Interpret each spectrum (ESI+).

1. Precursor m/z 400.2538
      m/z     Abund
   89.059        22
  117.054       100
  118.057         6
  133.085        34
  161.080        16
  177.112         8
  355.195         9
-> Ion C17H38NO9+, likely [M+NH4]+ of C17H34O9; structure open. It comes off at 3.7 min.
Fragment ions: 355.195 = C15H31O9+; 177.112 = C8H17O4+; 161.080 = C7H13O4+; 133.085 = C6H13O3+; 117.054 = C5H9O3+; 89.059 = C4H9O2+
Candidates for C17H34O9 [M+NH4]+, with the chance of each: CCOCCOCCOCCOCCOCCOCCOCC(=O)OC, p=50%; CCOC(=O)CCOCCOCCOCCOCCOCCOCCO, p=14%; other, p=36%

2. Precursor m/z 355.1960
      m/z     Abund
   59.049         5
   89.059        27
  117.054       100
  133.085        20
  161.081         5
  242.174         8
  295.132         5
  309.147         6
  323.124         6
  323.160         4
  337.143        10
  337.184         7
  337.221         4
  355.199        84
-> Tentative formulas, best first: C15H31O9+ 0.91. The first would be C15H30O9 as [M+H]+. Under C15H31O9+: fragments: 337.184 C15H29O8+, 161.081 C7H13O4+, 133.085 C6H13O3+, 117.054 C5H9O3+, 89.059 C4H9O2+, 59.049 C3H7O+. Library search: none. It comes off at 3.7 min.

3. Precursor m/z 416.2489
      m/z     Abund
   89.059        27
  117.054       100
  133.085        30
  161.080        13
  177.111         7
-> Tentatively COC(=O)COCCOCCOCCOCCOCCOCCOCCO or a related isomer (C17H34O10, [M+NH4]+). It comes off at 3.9 min.
Fragment ions: 177.111 = C8H17O4+; 161.080 = C7H13O4+; 133.085 = C6H13O3+; 117.054 = C5H9O3+; 89.059 = C4H9O2+
Candidates for C17H34O10 [M+NH4]+, with the chance of each: COC(=O)COCCOCCOCCOCCOCCOCCOCCO, p=38%; other, p=62%

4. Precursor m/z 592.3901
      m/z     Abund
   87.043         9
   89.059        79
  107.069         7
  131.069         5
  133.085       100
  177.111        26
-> Ion C26H58NO13+, likely [M+NH4]+ of C26H54O13; structure open. Class: Organooxygen compounds. It comes off at 4.0 min.
Fragment ions: 177.111 = C8H17O4+; 133.085 = C6H13O3+; 131.069 = C6H11O3+; 107.069 = C4H11O3+; 89.059 = C4H9O2+; 87.043 = C4H7O2+
Candidates for C26H54O13 [M+NH4]+, with the chance of each: CCOCCOCCOCCOCCOCCOCCOCCOCCOCCOCCOCCOCCO, p=43%; OCCOCCOCCOCCOCCOCCCCOCCOCCOCCOCCOCCOCCO, p=5%; other, p=52%

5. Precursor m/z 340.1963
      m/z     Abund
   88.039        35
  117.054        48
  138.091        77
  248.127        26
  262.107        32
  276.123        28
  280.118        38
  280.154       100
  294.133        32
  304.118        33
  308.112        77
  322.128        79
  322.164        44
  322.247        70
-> Tentative composition C14H30NO8+. A better scan would help confirm this. It comes off at 4.0 min.

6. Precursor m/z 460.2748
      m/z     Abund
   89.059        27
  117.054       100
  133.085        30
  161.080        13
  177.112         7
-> Likely COC(=O)COCCOCCOCCOCCOCCOCCOCCOCCO (C19H38O11, [M+NH4]+). It comes off at 4.1 min.
Fragment ions: 177.112 = C8H17O4+; 161.080 = C7H13O4+; 133.085 = C6H13O3+; 117.054 = C5H9O3+; 89.059 = C4H9O2+
Candidates for C19H38O11 [M+NH4]+, with the chance of each: COC(=O)COCCOCCOCCOCCOCCOCCOCCOCCO, p=74%; O=C(O)CCOCCOCCOCCOCCOCCOCCOCCOCCO, p=5%; other, p=21%

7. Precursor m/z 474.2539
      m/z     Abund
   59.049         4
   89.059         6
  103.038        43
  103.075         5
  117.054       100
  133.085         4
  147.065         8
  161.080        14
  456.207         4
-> Likely COC(=O)COCCOCCOCCOCCOCCOCCOCCOCC(=O)O (C19H36O12, [M+NH4]+). It comes off at 4.2 min.
Fragment ions: 161.080 = C7H13O4+; 147.065 = C6H11O4+; 133.085 = C6H13O3+; 117.054 = C5H9O3+; 103.075 = C5H11O2+; 103.038 = C4H7O3+; 89.059 = C4H9O2+; 59.049 = C3H7O+
Candidates for C19H36O12 [M+NH4]+, with the chance of each: COC(=O)COCCOCCOCCOCCOCCOCCOCCOCC(=O)O, p=72%; other, p=28%

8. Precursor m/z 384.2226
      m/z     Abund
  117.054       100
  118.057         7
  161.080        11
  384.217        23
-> [M+NH4]+ of C16H30O9; best candidate, uncertain: CCOC(=O)CCOCCOCCOCCOCCOCC(=O)OC. It comes off at 4.3 min.
Fragment ions: 384.217 = C16H34NO9+ precursor; 161.080 = C7H13O4+; 117.054 = C5H9O3+
Candidates for C16H30O9 [M+NH4]+, with the chance of each: CCOC(=O)CCOCCOCCOCCOCCOCC(=O)OC, p=66%; other, p=34%

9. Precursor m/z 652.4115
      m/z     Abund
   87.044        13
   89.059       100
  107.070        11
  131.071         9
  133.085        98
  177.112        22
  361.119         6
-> Likely HO-PEG14-OH, OCCOCCOCCOCCOCCOCCOCCOCCOCCOCCOCCOCCOCCOCCO (C28H58O15, [M+NH4]+). It comes off at 4.3 min.
Fragment ions: 177.112 = C8H17O4+; 133.085 = C6H13O3+; 107.070 = C4H11O3+; 89.059 = C4H9O2+; 87.044 = C4H7O2+
Candidates for C28H58O15 [M+NH4]+, with the chance of each: HO-PEG14-OH, OCCOCCOCCOCCOCCOCCOCCOCCOCCOCCOCCOCCOCCOCCO, p=84%; other, p=16%

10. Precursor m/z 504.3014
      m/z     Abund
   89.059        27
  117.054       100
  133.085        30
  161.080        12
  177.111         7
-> Likely COC(=O)COCCOCCOCCOCCOCCOCCOCCOCCOCCO (C21H42O12, [M+NH4]+). Class: Carboxylic acids and derivatives. It comes off at 4.3 min.
Fragment ions: 177.111 = C8H17O4+; 161.080 = C7H13O4+; 133.085 = C6H13O3+; 117.054 = C5H9O3+; 89.059 = C4H9O2+
Candidates for C21H42O12 [M+NH4]+, with the chance of each: COC(=O)COCCOCCOCCOCCOCCOCCOCCOCCOCCO, p=79%; other, p=21%

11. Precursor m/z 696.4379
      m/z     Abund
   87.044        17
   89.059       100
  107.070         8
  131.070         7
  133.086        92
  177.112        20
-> Likely HO-PEG15-OH, OCCOCCOCCOCCOCCOCCOCCOCCOCCOCCOCCOCCOCCOCCOCCO (C30H62O16, [M+NH4]+). Class: Organooxygen compounds. It comes off at 4.4 min.
Fragment ions: 177.112 = C8H17O4+; 133.086 = C6H13O3+; 131.070 = C6H11O3+; 107.070 = C4H11O3+; 89.059 = C4H9O2+; 87.044 = C4H7O2+
Candidates for C30H62O16 [M+NH4]+, with the chance of each: HO-PEG15-OH, OCCOCCOCCOCCOCCOCCOCCOCCOCCOCCOCCOCCOCCOCCOCCO, p=89%; other, p=11%

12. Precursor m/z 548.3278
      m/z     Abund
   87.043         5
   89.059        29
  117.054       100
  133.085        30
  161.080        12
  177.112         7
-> Likely COC(=O)COCCOCCOCCOCCOCCOCCOCCOCCOCCOCCO (C23H46O13, [M+NH4]+). It comes off at 4.5 min.
Fragment ions: 177.112 = C8H17O4+; 161.080 = C7H13O4+; 133.085 = C6H13O3+; 117.054 = C5H9O3+; 89.059 = C4H9O2+; 87.043 = C4H7O2+
Candidates for C23H46O13 [M+NH4]+, with the chance of each: COC(=O)COCCOCCOCCOCCOCCOCCOCCOCCOCCOCCO, p=73%; O=C(O)CCOCCOCCOCCOCCOCCOCCOCCOCCOCCOCCO, p=4%; other, p=23%

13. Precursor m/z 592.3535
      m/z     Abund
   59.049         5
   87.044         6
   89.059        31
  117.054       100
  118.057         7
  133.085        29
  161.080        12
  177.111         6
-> Likely COC(=O)COCCOCCOCCOCCOCCOCCOCCOCCOCCOCCOCCO (C25H50O14, [M+NH4]+). Class: Carboxylic acids and derivatives. It comes off at 4.6 min.
Fragment ions: 177.111 = C8H17O4+; 161.080 = C7H13O4+; 133.085 = C6H13O3+; 117.054 = C5H9O3+; 89.059 = C4H9O2+; 87.044 = C4H7O2+; 59.049 = C3H7O+
Candidates for C25H50O14 [M+NH4]+, with the chance of each: COC(=O)COCCOCCOCCOCCOCCOCCOCCOCCOCCOCCOCCO, p=73%; other, p=27%

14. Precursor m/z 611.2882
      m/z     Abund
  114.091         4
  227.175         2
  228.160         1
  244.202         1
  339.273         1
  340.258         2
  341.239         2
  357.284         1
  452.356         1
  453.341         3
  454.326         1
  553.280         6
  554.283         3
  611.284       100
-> Ion formula C25H48NaO15+; adduct and structure open. This ion alone may not settle the call. It comes off at 4.7 min.

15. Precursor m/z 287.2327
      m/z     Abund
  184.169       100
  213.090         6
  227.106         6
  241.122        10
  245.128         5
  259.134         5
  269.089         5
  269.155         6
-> Tentative composition C15H31N2O3+. Class: Carboxylic acids and derivatives. It comes off at 4.8 min.
Fragment ions: 184.169 = C11H22NO+
Candidates for C15H30N2O3 [M+H]+, with the chance of each: carboxymethyl-dimethyl-[3-(octanoylamino)propyl]azanium, CCCCCCCC(=O)NCCC[N+](C)(C)CC(=O)[O-], p=49%; other, p=51%

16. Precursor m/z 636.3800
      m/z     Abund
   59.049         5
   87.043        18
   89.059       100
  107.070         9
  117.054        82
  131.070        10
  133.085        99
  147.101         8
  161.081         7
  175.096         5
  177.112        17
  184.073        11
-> Likely COC(=O)COCCOCCOCCOCCOCCOCCOCCOCCOCCOCCOCCOCCO (C27H54O15, [M+NH4]+). It comes off at 4.8 min.
Fragment ions: 184.073 = C9H12O4+•; 177.112 = C8H17O4+; 175.096 = C8H15O4+; 161.081 = C7H13O4+; 147.101 = C7H15O3+; 133.085 = C6H13O3+; 131.070 = C6H11O3+; 117.054 = C5H9O3+; 107.070 = C4H11O3+; 89.059 = C4H9O2+; 87.043 = C4H7O2+; 59.049 = C3H7O+
Candidates for C27H54O15 [M+NH4]+, with the chance of each: COC(=O)COCCOCCOCCOCCOCCOCCOCCOCCOCCOCCOCCOCCO, p=71%; O=C(O)CCOCCOCCOCCOCCOCCOCCOCCOCCOCCOCCOCCOCCO, p=6%; other, p=23%

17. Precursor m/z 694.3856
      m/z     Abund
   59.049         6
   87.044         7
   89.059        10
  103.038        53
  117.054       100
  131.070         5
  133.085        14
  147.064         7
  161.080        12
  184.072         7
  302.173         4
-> [M+NH4]+ of C29H56O17; best candidate, uncertain: COC(=O)COCCOCCOCCOCCOCCOCCOCCOCCOCCOCCOCCOCCOCC(=O)O. It comes off at 5.0 min.
Fragment ions: 302.173 = C18H24NO3+; 161.080 = C7H13O4+; 147.064 = C6H11O4+; 133.085 = C6H13O3+; 131.070 = C6H11O3+; 117.054 = C5H9O3+; 103.038 = C4H7O3+; 89.059 = C4H9O2+; 87.044 = C4H7O2+; 59.049 = C3H7O+
Candidates for C29H56O17 [M+NH4]+, with the chance of each: COC(=O)COCCOCCOCCOCCOCCOCCOCCOCCOCCOCCOCCOCCOCC(=O)O, p=61%; other, p=39%

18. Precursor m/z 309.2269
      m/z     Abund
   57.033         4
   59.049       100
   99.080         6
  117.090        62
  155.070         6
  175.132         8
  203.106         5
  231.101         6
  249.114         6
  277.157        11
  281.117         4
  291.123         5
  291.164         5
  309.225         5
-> [M+H]+ of C15H32O6; probably PPG (5), CC(O)COC(C)COC(C)COC(C)COC(C)CO or a near isomer. A better scan would help confirm this. It comes off at 5.0 min.
Fragment ions: 309.225 = C15H33O6+ precursor; 175.132 = C9H19O3+; 155.070 = C8H11O3+; 117.090 = C6H13O2+; 99.080 = C6H11O+; 59.049 = C3H7O+; 57.033 = C3H5O+
Candidates for C15H32O6 [M+H]+, with the chance of each: PPG (5), CC(O)COC(C)COC(C)COC(C)COC(C)CO, p=43%; CC(O)COC(C)COCC(C)OCC(C)OCC(C)O, p=7%; other, p=50%

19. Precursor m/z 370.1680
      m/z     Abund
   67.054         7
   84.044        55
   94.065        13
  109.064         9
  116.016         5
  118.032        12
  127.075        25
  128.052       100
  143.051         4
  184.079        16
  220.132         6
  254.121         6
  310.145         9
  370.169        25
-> Ion C18H28NO5S+, likely [M+H]+ of C18H27NO5S; structure open. It comes off at 5.3 min.
Fragment ions: 370.169 = C18H28NO5S+ precursor; 310.145 = C16H24NO3S+; 254.121 = C13H20NO2S+; 220.132 = C13H18NO2+; 184.079 = C9H14NOS+; 143.051 = C7H11OS+; 128.052 = C6H10NS+; 127.075 = C7H11O2+; 118.032 = C4H8NOS+; 116.016 = C4H6NOS+; 109.064 = C7H9O+; 94.065 = C6H8N+; 84.044 = C4H6NO+; 67.054 = C5H7+

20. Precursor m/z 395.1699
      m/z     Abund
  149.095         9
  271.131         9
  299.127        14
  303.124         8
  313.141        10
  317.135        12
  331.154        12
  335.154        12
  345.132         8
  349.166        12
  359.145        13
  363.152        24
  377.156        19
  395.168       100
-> Ion formula C20H27O8+; adduct and structure open. It comes off at 5.3 min.

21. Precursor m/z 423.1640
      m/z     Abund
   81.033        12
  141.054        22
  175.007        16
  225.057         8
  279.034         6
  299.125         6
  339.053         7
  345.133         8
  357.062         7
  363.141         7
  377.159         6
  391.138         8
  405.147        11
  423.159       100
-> Losses from the precursor: C2H4O2 to 363.141. Low-mass fragments fit 141.054 C7H9O3+, 81.033 C5H5O+. No confident formula. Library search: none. It comes off at 5.4 min.

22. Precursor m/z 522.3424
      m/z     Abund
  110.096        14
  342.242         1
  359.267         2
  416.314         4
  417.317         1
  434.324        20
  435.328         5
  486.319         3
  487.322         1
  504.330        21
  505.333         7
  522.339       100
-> Tentative composition C29H48NO7+. It comes off at 6.0 min.
Fragment ions: 522.339 = C29H48NO7+ precursor; 504.330 = C29H46NO6+; 486.319 = C29H44NO5+; 434.324 = C26H44NO4+; 416.314 = C26H42NO3+; 342.242 = C22H32NO2+; 110.096 = C7H12N+

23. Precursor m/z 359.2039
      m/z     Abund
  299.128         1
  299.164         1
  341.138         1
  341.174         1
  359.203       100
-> Tentative composition C14H27N6O5+. A better scan would help confirm this. It comes off at 6.2 min.

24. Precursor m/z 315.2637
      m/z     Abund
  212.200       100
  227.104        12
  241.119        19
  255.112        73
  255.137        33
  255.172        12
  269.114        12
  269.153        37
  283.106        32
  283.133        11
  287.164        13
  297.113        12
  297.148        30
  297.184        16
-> Tentative composition C17H35N2O3+. A better scan would help confirm this. It comes off at 6.3 min.

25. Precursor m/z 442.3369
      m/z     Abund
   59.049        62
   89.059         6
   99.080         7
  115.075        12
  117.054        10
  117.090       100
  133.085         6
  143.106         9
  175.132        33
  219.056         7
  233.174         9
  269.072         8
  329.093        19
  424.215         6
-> Likely PPG (7), CC(O)COC(C)COC(C)COC(C)COC(C)COC(C)COC(C)CO (C21H44O8, [M+NH4]+). Class: Organooxygen compounds. It comes off at 6.5 min.
Fragment ions: 233.174 = C12H25O4+; 175.132 = C9H19O3+; 143.106 = C8H15O2+; 133.085 = C6H13O3+; 117.090 = C6H13O2+; 117.054 = C5H9O3+; 115.075 = C6H11O2+; 99.080 = C6H11O+; 89.059 = C4H9O2+; 59.049 = C3H7O+
Candidates for C21H44O8 [M+NH4]+, with the chance of each: PPG (7), CC(O)COC(C)COC(C)COC(C)COC(C)COC(C)COC(C)CO, p=84%; other, p=16%

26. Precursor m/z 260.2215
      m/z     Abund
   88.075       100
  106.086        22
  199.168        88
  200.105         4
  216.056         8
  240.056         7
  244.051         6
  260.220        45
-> Tentative composition C14H30NO3+. The call may need more than this one scan. It comes off at 6.6 min.
Fragment ions: 260.220 = C14H30NO3+ precursor; 199.168 = C12H23O2+; 106.086 = C4H12NO2+; 88.075 = C4H10NO+
Candidates for C14H29NO3 [M+H]+, with the chance of each: N,N-bis(2-hydroxyethyl)decanamide, CCCCCCCCCC(=O)N(CCO)CCO, p=30%; 2-(2-hydroxyethylamino)ethyl decanoate, CCCCCCCCCC(=O)OCCNCCO, p=6%; other, p=64%

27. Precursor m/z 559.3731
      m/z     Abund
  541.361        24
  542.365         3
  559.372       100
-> Tentative composition C32H51N2O6+. It comes off at 6.8 min.
Fragment ions: 559.372 = C32H51N2O6+ precursor; 541.361 = C32H49N2O5+
Candidates for C32H50N2O6 [M+H]+, with the chance of each: CC1CC(C)CC(C)C(O)C(C#N)=CC=CCC(C2CCCC2C(=O)N2CCOCC2)OC(=O)CC(O)C(C)C1, p=12%; CC1(C)CC(C(CC(=O)O)NC(=O)CON=C2C=C3CCC4C(CCC5(C)C4CCC5(C)O)C3(C)CC2)CCO1, p=4%; other, p=84%

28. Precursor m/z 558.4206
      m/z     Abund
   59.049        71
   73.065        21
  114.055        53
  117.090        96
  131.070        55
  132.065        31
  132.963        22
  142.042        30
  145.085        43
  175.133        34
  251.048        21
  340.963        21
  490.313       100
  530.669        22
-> Tentative composition C27H60NO10+. It comes off at 7.8 min.
Fragment ions: 145.085 = C7H13O3+; 142.042 = C10H6O+•; 131.070 = C6H11O3+; 117.090 = C6H13O2+; 73.065 = C4H9O+; 59.049 = C3H7O+

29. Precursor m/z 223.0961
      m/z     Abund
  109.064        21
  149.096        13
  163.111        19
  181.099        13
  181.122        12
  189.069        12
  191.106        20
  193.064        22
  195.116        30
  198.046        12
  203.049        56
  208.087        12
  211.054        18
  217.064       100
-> Ion formula C12H15O4+; adduct and structure open. A better scan would help confirm this. It comes off at 7.8 min.

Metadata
Source given for the study: environmental samples
Acquired on: LTQ Orbitrap Elite
Material: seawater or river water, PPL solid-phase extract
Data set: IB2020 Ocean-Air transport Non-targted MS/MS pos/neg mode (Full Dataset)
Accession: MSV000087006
